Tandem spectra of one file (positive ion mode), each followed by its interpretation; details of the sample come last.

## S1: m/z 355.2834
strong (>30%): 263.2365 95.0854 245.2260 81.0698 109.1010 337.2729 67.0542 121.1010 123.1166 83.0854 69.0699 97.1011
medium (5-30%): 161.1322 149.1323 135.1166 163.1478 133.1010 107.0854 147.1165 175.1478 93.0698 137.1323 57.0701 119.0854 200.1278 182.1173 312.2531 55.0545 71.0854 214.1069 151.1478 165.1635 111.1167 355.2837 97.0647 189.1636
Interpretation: Ion C21H39O4+, likely [M+H]+ of C21H38O4; structure open. (p = 0.97). It comes off at 392 s.

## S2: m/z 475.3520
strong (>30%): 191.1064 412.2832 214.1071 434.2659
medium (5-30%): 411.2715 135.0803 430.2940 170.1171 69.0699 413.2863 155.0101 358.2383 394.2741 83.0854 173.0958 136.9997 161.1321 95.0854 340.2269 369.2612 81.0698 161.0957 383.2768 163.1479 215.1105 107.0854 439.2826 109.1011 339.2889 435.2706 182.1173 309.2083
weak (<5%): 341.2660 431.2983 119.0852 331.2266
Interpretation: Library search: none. Ranked ion formulas (unconfirmed): C28H47N2O4+ 0.61. Top candidate: [M+H]+ of C28H46N2O4. Precursor loses C2H7N to 430.2940. By mass alone: 170.1171 C9H16NO2+, 161.1321 C12H17+, 135.0803 C9H11O+, 83.0854 C6H11+, 69.0699 C5H9+. It comes off at 400 s.

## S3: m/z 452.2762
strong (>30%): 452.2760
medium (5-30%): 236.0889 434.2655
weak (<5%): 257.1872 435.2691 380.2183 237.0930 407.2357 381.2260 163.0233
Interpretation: Tentatively Antibiotic PF 1052, CCC(C)C1C(=O)C(=C(O)C2C3C(C)CC(C)CC3C=CC2C2(C)OC2C)C(=O)N1C or a related isomer (C26H39NO4, [M+Na]+). Class: Pyrrolidines. (p = 0.54). It comes off at 402 s.
Ranked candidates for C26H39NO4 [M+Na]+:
Antibiotic PF 1052, CCC(C)C1C(=O)C(=C(O)C2C3C(C)CC(C)CC3C=CC2C2(C)OC2C)C(=O)N1C (54%)
C=C(C(C)O)C1C=CC2CC(C)CC(C)C2C1C(O)=C1C(=O)C(C(C)CC)N(C)C1=O (4%)
Trichobotrysin A, CCC(C)C1C(=O)C(=C(O)C2C3C(C)CCCC3C=C(C)C2C2(C)OC2C)C(=O)N1C (4%)
not listed (38%)

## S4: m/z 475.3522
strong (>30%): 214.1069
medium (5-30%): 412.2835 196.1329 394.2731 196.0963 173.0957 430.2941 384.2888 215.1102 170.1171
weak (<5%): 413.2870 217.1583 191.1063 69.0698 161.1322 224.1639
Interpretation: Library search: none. Ranked ion formulas (unconfirmed): C28H47N2O4+ 0.74. Top candidate: [M+H]+ of C28H46N2O4. By mass alone: 170.1171 C9H16NO2+. It comes off at 417 s.

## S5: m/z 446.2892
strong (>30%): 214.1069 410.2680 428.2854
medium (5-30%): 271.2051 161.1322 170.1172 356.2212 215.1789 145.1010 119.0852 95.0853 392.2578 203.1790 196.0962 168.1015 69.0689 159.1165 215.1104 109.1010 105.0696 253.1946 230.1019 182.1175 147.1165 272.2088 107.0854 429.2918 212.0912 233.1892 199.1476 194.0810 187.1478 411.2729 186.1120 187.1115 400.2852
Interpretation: Ion C26H40NO5+, likely [M+H]+ of C26H39NO5; structure open. (p = 0.72). It comes off at 416 s.

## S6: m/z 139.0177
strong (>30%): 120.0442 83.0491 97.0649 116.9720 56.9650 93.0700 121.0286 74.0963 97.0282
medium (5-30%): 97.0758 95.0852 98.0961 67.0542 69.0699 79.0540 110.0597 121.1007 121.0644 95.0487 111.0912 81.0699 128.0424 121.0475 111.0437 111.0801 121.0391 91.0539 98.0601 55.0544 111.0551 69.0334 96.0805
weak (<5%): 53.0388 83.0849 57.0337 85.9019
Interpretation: Reads as calcium adduct ion (CaC4H7N2O+). This scan alone may not settle the call. (p = 0.77). It comes off at 396 s.

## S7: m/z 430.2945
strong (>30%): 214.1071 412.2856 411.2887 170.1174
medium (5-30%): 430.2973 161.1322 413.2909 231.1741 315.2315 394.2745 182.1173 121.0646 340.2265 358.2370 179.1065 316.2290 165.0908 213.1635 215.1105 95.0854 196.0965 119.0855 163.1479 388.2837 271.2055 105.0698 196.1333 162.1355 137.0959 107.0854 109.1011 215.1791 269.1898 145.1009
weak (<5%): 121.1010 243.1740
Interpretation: Fragments: 394.2745 C26H36NO2+, 315.2315 C21H31O2+, 231.1741 C16H23O+, 214.1071 C10H16NO4+, 170.1174 C9H16NO2+, 161.1322 C12H17+. Tentatively CCC(C)c1c(O)c(C(=O)C2C3C(C)CC(C)CC3C=CC2C2(C)OC2C)c(O)n1C (C26H39NO4, [M+H]+). (p = 0.54). It comes off at 394 s.
Ranked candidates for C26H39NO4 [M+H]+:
CCC(C)c1c(O)c(C(=O)C2C3C(C)CC(C)CC3C=CC2C2(C)OC2C)c(O)n1C (54%)
C=C(C(C)O)C1C=CC2CC(C)CC(C)C2C1C(O)=C1C(=O)C(C(C)CC)N(C)C1=O (6%)
CC1=CC2CC(C)CC(C)C2C(C(=O)C2=C(O)C(C(C)C)N(C)C2=O)C1C1(C)OC1C (5%)
CC(C)CC1C(=O)C(=C(O)C2C3C(C)CC(C)CC3C=CC2C2(C)OC2C)C(=O)N1C (3%)
not listed (32%)

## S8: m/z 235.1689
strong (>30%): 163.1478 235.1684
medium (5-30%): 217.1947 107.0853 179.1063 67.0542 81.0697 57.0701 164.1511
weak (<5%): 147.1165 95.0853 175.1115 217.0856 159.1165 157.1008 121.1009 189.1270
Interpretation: Ion C15H23O2+, likely [M+H]+ of C15H22O2; structure open. (p = 0.75). It comes off at 409 s.
Ranked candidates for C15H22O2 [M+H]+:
ethenyl 3,5-dimethyladamantane-1-carboxylate, C=COC(=O)C12CC3CC(C)(CC(C)(C3)C1)C2 (21%)
(3,5-dimethyl-1-adamantyl) prop-2-enoate, C=CC(=O)OC12CC3CC(C)(CC(C)(C3)C1)C2 (4%)
not listed (75%)

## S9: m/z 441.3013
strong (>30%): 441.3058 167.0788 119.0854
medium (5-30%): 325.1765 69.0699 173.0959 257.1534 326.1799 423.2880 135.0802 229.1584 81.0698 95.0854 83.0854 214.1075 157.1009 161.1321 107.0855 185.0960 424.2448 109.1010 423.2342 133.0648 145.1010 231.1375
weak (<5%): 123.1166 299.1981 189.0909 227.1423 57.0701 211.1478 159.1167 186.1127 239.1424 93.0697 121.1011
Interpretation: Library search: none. No confident formula. By mass alone: 135.0802 C9H11O+, 119.0854 C9H11+, 95.0854 C7H11+, 81.0698 C6H9+, 69.0699 C5H9+. It comes off at 406 s.

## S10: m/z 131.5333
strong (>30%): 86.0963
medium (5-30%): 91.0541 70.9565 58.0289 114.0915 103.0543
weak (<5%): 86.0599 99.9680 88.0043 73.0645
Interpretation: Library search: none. No confident formula. It comes off at 404 s.

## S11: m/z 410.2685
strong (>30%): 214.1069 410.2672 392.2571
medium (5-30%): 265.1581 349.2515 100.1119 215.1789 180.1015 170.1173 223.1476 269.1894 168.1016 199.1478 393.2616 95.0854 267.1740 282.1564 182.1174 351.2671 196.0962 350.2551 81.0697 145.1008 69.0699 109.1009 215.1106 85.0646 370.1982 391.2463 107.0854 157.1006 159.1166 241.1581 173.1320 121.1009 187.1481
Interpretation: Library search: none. No confident formula. Precursor loses H2O to 392.2571. By mass alone: 170.1173 C9H16NO2+, 145.1008 C11H13+, 100.1119 C6H14N+, 95.0854 C7H11+, 81.0697 C6H9+. It comes off at 389 s.

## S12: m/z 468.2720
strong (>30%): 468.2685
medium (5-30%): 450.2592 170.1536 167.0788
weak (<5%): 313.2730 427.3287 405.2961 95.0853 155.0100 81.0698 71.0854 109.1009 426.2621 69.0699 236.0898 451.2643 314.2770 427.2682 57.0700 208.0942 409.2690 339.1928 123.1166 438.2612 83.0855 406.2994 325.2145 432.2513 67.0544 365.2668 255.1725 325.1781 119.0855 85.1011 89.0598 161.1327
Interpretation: Ion C26H39NNaO5+, likely [M+Na]+ of C26H39NO5; structure open. This scan alone may not settle the call. (p = 0.79). It comes off at 408 s.

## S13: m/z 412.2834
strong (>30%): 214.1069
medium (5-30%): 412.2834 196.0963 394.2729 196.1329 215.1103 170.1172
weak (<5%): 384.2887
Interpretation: The ion is C26H38NO3+. Some main peaks are unassigned, so the spectrum may be mixed. It comes off at 427 s.

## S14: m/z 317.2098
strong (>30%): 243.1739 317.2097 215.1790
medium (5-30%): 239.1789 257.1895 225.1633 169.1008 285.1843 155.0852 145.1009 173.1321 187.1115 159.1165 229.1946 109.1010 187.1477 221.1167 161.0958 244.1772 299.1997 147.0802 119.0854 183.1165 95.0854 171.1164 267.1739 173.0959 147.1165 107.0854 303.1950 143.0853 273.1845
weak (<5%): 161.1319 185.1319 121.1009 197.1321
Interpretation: Ion formula probably C20H29O3+. This scan alone may not settle the call. (p = 0.76). It comes off at 411 s.

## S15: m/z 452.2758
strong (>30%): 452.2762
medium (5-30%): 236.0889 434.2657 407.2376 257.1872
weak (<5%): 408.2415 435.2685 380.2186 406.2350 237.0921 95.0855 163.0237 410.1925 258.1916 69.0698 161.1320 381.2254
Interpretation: Assigned ions: 434.2657 C26H37NNaO3+, 406.2350 C24H33NNaO3+, 380.2186 C22H31NNaO3+, 257.1872 C16H26NaO+, 236.0889 C10H15NNaO4+, 95.0855 C7H11+. Tentatively Antibiotic PF 1052, CCC(C)C1C(=O)C(=C(O)C2C3C(C)CC(C)CC3C=CC2C2(C)OC2C)C(=O)N1C or a related isomer (C26H39NO4, [M+Na]+). Class: Pyrrolidines. (p = 0.53). It comes off at 391 s.
Ranked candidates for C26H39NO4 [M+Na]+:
Antibiotic PF 1052, CCC(C)C1C(=O)C(=C(O)C2C3C(C)CC(C)CC3C=CC2C2(C)OC2C)C(=O)N1C (53%)
C=C(C(C)O)C1C=CC2CC(C)CC(C)C2C1C(O)=C1C(=O)C(C(C)CC)N(C)C1=O (4%)
Trichobotrysin A, CCC(C)C1C(=O)C(=C(O)C2C3C(C)CCCC3C=C(C)C2C2(C)OC2C)C(=O)N1C (4%)
not listed (39%)

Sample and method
Source: Alternaria
MS platform: Q Exactive
Preparation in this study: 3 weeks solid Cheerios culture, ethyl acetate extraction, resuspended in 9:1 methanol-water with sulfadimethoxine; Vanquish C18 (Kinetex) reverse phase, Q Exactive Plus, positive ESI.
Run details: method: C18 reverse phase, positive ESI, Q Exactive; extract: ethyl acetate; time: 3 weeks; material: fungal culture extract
Project: Chemical and Genetic Fungal Diversity
